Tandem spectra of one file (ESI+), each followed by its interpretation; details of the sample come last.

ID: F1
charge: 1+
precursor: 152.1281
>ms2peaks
70.942, 32.7
73.065, 100.0 C4H9O+ loss of C2H9NO2
78.999, 17.4
79.997, 6.7
88.004, 16.5
89.002, 7.1
89.060, 54.8 C4H9O2+ loss of C2H9NO
93.070, 5.5
100.014, 8.9
111.968, 86.4
113.964, 13.9
115.964, 28.0
117.091, 17.6 C6H13O2+ loss of H2O + NH3
117.959, 9.4
125.059, 6.6
133.975, 6.5
135.101, 42.2 C6H15O3+ loss of NH3
138.980, 6.3
-> Tentatively 2-(2-Ethoxyethoxy)ethanol, CCOCCOCCO (C6H14O3, [M+NH4]+). Estimated probability 0.64. It comes off at 14.6 min.
Chance of each structure for C6H14O3 [M+NH4]+: 2-(2-Ethoxyethoxy)ethanol, CCOCCOCCO 0.64; something else 0.36

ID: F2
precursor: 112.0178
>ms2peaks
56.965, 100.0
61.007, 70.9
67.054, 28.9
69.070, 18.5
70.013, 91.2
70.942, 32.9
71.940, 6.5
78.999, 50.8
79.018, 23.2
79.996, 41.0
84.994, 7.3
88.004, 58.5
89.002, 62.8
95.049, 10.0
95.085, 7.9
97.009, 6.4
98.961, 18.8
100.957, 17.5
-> Not annotated. It comes off at 14.7 min.

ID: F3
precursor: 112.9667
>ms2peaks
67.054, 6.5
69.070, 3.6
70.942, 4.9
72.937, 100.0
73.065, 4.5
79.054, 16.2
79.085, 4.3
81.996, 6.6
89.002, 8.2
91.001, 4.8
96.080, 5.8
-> No annotation. It comes off at 14.7 min.

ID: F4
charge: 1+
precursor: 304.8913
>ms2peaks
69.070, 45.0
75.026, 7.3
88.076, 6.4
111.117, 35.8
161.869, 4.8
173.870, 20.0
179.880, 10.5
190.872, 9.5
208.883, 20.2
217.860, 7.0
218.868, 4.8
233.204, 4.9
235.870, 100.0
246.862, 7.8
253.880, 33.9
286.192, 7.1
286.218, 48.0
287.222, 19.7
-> Reads as inorganic or metal-containing ion. Estimated probability 0.80. It comes off at 14.7 min.

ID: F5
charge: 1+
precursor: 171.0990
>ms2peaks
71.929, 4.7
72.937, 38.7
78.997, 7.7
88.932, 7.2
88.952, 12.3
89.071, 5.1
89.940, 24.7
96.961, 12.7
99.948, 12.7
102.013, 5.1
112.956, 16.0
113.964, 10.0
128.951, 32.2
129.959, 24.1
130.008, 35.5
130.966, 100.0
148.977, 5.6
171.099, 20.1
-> The ion is C7H16NaO3+. This ion alone may not settle the call. Some main peaks are unassigned, so the spectrum may be mixed. It comes off at 14.7 min.

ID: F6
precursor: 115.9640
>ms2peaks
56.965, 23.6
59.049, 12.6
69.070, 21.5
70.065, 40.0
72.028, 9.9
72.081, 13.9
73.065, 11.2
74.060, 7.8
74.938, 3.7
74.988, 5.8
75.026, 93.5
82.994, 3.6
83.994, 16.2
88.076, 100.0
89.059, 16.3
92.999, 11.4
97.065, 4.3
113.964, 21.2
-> Unknown. It comes off at 14.7 min.

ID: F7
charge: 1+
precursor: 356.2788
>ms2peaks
118.077, 19.0 C9H10+•
133.101, 4.8 C10H13+
159.080, 2.8
159.117, 5.7 C12H15+ loss of C8H23NO4
160.125, 7.1
161.096, 100.0 C11H13O+ loss of C9H25NO3
162.099, 6.3
175.112, 2.4
176.119, 40.6 C12H16O+•
177.091, 45.4 C11H13O2+ loss of C9H25NO2
178.095, 2.0
249.184, 89.8
250.189, 7.9
-> Tentatively 1,4-bis(2-tert-butylperoxypropan-2-yl)benzene, CC(C)(C)OOC(C)(C)c1ccc(C(C)(C)OOC(C)(C)C)cc1 (C20H34O4, [M+NH4]+). Estimated probability 0.57. It comes off at 14.7 min.
Chance of each structure for C20H34O4 [M+NH4]+: 1,4-bis(2-tert-butylperoxypropan-2-yl)benzene, CC(C)(C)OOC(C)(C)c1ccc(C(C)(C)OOC(C)(C)C)cc1 0.57; something else 0.43

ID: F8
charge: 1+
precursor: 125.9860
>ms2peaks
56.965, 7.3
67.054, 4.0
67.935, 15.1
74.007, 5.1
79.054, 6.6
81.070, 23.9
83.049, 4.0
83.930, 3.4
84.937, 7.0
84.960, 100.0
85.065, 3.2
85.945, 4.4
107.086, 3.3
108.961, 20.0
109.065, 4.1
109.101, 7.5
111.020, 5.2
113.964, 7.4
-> Reads as inorganic or metal-containing ion. A better scan would help confirm this. Estimated probability 0.78. It comes off at 14.7 min.

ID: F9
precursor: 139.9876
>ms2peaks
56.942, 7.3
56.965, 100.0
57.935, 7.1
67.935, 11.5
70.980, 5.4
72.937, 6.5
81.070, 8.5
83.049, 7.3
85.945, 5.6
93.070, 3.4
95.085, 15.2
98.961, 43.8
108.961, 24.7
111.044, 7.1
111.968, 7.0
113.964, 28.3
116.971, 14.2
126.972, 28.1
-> Reads as inorganic or metal-containing ion. Estimated probability 0.80. It comes off at 14.7 min.

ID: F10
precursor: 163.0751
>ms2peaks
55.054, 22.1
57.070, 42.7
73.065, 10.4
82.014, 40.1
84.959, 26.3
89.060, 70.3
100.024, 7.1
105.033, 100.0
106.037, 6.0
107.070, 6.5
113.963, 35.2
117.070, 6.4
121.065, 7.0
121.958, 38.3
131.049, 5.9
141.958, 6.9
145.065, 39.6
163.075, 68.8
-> The ion is C10H11O2+. It comes off at 14.7 min.

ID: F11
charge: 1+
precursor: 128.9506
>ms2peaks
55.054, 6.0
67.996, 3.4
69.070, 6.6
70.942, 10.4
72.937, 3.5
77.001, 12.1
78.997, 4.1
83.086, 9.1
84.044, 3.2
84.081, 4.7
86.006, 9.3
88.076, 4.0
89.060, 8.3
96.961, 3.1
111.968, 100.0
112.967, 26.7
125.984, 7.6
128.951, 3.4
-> Best ion formula, uncertain: C2H3Cl2O2+. The call may need more than this one scan. Some main peaks are unassigned, so the spectrum may be mixed. It comes off at 14.8 min.

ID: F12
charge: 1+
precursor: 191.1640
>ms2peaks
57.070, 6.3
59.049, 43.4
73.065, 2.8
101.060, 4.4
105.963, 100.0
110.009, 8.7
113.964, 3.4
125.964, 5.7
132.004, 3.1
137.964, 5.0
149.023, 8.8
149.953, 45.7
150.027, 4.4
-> Likely formula C10H22O3 ([M+H]+, ion C10H23O3+). Some main peaks are unassigned, so the spectrum may be mixed. It comes off at 14.8 min.

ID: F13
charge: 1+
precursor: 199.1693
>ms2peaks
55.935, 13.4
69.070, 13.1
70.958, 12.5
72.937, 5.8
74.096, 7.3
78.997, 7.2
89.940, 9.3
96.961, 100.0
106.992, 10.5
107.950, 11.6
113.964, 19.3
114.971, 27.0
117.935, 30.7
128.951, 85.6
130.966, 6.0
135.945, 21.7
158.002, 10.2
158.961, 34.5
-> Best ion formula, uncertain: C12H23O2+. Some main peaks are unassigned, so the spectrum may be mixed. It comes off at 14.8 min.

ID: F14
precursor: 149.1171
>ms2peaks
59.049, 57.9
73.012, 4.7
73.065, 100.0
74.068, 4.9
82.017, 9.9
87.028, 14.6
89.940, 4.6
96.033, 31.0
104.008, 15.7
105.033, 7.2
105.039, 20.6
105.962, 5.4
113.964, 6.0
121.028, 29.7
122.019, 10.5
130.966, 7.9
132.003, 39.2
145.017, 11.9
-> Likely formula C7H16O3 ([M+H]+, ion C7H17O3+). It comes off at 14.8 min.

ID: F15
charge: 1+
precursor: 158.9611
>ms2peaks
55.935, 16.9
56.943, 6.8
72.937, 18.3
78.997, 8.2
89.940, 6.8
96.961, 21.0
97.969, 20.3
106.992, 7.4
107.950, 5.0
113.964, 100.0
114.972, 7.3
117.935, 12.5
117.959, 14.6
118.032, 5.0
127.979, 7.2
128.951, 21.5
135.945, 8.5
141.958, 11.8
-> Reads as inorganic or metal-containing ion. Estimated probability 0.80. It comes off at 14.8 min.

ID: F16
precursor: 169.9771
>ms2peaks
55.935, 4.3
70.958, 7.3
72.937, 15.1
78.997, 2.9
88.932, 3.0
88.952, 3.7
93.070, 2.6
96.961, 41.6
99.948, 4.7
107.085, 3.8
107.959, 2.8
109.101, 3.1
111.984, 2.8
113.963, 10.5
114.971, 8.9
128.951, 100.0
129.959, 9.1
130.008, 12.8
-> Likely iron adduct ion: FeC4H6N2O2+. Estimated probability 0.97. It comes off at 14.8 min.

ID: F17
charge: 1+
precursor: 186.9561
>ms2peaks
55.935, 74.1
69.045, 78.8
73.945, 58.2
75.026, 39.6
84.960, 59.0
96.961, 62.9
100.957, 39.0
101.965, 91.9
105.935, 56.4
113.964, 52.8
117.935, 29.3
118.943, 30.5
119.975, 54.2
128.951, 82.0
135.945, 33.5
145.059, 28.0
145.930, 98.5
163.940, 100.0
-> Reads as inorganic or metal-containing ion. Estimated probability 0.80. It comes off at 14.8 min.

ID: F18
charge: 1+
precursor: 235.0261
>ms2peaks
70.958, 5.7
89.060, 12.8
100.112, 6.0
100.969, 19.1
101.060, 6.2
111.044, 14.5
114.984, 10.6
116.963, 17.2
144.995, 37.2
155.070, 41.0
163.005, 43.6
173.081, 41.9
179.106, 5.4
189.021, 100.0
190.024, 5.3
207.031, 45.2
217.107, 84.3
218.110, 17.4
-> Likely iron adduct ion: FeC7H15O5+. A better scan would help confirm this. Estimated probability 0.88. It comes off at 14.8 min.

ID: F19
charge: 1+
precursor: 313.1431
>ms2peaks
84.960, 5.2
91.054, 100.0 C7H7+
92.057, 4.2
149.023, 51.3 C8H5O3+ loss of C11H16O
150.027, 2.3
174.900, 13.2
202.895, 17.2
220.906, 2.6
230.890, 18.5
248.900, 5.1
-> Tentatively Benzyl butyl phthalate, CCCCOC(=O)c1ccccc1C(=O)OCc1ccccc1 or a related isomer (C19H20O4, [M+H]+). Likely class: Benzene and substituted derivatives. Estimated probability 0.54. It comes off at 14.8 min.
Chance of each structure for C19H20O4 [M+H]+: Benzyl butyl phthalate, CCCCOC(=O)c1ccccc1C(=O)OCc1ccccc1 0.54; something else 0.46

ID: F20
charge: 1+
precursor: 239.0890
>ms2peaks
59.049, 28.1 C3H7O+ loss of C7H9NaO4
73.034, 2.7
84.058, 3.5
84.959, 4.5
89.059, 4.1 C4H9O2+ loss of C6H7NaO3
91.054, 6.6 C7H7+ loss of C3H9NaO5
103.075, 5.5 C5H11O2+ loss of C5H5NaO3
105.033, 100.0 C7H5O+ loss of C3H11NaO4
113.964, 12.9
119.086, 3.8
127.980, 3.9
139.963, 7.2
149.023, 3.3
155.975, 4.2
163.075, 70.2 C10H11O2+ loss of H5NaO3
164.079, 4.6
239.089, 58.8 precursor
-> Tentatively Lactone G (AA-DEG), O=C1CCCCC(=O)OCCOCCO1 (C10H16O5, [M+Na]+). This ion alone may not settle the call. Estimated probability 0.58. It comes off at 14.9 min.

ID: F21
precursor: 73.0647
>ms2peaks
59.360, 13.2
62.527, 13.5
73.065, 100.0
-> The ion is C4H9O+. A better scan would help confirm this. It comes off at 14.9 min.

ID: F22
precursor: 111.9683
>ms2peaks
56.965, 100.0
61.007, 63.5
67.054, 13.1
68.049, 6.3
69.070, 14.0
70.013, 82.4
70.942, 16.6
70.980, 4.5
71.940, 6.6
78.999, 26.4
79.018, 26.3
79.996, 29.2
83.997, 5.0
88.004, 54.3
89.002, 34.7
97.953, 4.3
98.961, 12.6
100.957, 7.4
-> Unknown. It comes off at 14.9 min.

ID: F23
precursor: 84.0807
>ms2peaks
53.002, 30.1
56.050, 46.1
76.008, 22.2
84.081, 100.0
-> Likely formula C5H9N ([M+H]+, ion C5H10N+). It comes off at 14.9 min.

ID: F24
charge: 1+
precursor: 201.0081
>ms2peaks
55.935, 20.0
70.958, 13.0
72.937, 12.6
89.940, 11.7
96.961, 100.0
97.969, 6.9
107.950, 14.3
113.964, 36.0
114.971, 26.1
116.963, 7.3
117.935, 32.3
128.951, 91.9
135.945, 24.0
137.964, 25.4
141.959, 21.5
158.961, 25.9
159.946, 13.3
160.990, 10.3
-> Reads as inorganic or metal-containing ion. Estimated probability 0.80. It comes off at 14.9 min.

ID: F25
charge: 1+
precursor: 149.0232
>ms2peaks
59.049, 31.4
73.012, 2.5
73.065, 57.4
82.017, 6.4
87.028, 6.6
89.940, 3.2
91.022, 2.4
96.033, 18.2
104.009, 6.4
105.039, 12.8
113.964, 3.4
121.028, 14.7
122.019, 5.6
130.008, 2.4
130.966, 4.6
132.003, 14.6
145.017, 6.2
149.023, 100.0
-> Best ion formula, uncertain: C8H5O3+. May be an in-source fragment. Some main peaks are unassigned, so the spectrum may be mixed. It comes off at 14.9 min.

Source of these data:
The study covers: Aspergillaceae sp., Meruliaceae sp.
MS platform: Q Exactive Plus
Material: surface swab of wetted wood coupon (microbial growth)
Extract: ethanol swab extract
Method: reverse phase LC-MS/MS, Q Exactive Plus
Study: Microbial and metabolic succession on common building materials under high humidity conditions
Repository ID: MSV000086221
